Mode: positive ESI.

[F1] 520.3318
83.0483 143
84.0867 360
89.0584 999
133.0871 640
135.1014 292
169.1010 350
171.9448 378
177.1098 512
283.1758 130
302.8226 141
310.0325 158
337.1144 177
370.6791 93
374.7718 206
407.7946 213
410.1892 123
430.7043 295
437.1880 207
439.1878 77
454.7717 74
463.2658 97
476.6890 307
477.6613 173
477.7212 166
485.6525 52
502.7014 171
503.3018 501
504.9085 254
Best ion formula, uncertain: C22H50NO12+. Some main peaks are unassigned, so the spectrum may be mixed. It comes off at 913 s.

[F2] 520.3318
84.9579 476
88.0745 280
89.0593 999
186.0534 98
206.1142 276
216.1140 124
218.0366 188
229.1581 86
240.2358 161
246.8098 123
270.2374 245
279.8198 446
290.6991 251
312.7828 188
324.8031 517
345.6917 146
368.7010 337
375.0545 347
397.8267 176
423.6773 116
Likely undecaethylene glycol, OCCOCCOCCOCCOCCOCCOCCOCCOCCOCCOCCO (C22H46O12, [M+NH4]+). Some main peaks are unassigned, so the spectrum may be mixed. It comes off at 913 s.

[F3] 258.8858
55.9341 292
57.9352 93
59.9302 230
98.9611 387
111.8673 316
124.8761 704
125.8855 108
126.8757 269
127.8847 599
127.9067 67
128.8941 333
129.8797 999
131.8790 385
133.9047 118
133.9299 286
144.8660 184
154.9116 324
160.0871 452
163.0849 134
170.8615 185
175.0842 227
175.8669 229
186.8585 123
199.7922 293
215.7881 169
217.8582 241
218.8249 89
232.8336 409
Reads as inorganic or metal-containing ion. It comes off at 913 s.

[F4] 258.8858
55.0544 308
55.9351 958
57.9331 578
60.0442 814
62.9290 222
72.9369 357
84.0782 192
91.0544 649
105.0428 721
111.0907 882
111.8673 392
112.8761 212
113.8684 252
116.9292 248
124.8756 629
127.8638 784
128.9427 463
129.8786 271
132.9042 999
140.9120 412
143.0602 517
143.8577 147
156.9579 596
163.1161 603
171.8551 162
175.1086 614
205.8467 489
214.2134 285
Reads as inorganic or metal-containing ion. It comes off at 914 s.

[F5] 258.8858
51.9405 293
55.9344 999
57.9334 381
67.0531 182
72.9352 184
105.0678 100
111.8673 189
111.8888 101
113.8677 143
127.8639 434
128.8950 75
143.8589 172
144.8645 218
Reads as inorganic or metal-containing ion. It comes off at 914 s.

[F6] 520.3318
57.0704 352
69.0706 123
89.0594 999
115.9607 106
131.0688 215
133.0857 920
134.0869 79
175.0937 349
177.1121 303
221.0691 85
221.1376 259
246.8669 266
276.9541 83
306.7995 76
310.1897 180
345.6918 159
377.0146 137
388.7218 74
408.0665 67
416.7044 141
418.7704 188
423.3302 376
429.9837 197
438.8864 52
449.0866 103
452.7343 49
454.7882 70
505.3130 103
Likely undecaethylene glycol, OCCOCCOCCOCCOCCOCCOCCOCCOCCOCCOCCO (C22H46O12, [M+NH4]+). It comes off at 914 s.
Candidates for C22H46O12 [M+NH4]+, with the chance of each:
  undecaethylene glycol, OCCOCCOCCOCCOCCOCCOCCOCCOCCOCCOCCO (0.85)
  CCOC(O)COCCOCCOCCOCCOCCOCCOCCOCCOCCO (0.07)
  none of these (0.08)
Peak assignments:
  221.1376 C10H21O5+ (piece *CCOCCOCCOCCOCCO)
  177.1121 C8H17O4+ (piece *CCOCCOCCOCCO)
  133.0857 C6H13O3+ (piece *CCOCCOCCO)
  89.0594 C4H9O2+ (piece *CCOCCO)
  69.0706 C5H9+
  57.0704 C4H9+

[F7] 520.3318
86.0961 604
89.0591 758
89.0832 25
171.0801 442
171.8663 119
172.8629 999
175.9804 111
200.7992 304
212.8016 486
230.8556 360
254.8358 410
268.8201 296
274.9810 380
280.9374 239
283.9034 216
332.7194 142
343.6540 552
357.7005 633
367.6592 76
Composition C22H50NO12+; not identified further. A better scan would help confirm this. Some main peaks are unassigned, so the spectrum may be mixed. It comes off at 914 s.

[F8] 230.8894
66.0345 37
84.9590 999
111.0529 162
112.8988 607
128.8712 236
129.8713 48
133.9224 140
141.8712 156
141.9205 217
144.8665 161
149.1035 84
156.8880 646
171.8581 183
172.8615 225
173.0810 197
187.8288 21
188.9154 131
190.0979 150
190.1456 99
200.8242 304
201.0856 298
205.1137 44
Reads as inorganic or metal-containing ion. It comes off at 915 s.

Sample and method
Sample origin: Tunicata
Instrument: 6545 Q-TOF LC/MS
Preparation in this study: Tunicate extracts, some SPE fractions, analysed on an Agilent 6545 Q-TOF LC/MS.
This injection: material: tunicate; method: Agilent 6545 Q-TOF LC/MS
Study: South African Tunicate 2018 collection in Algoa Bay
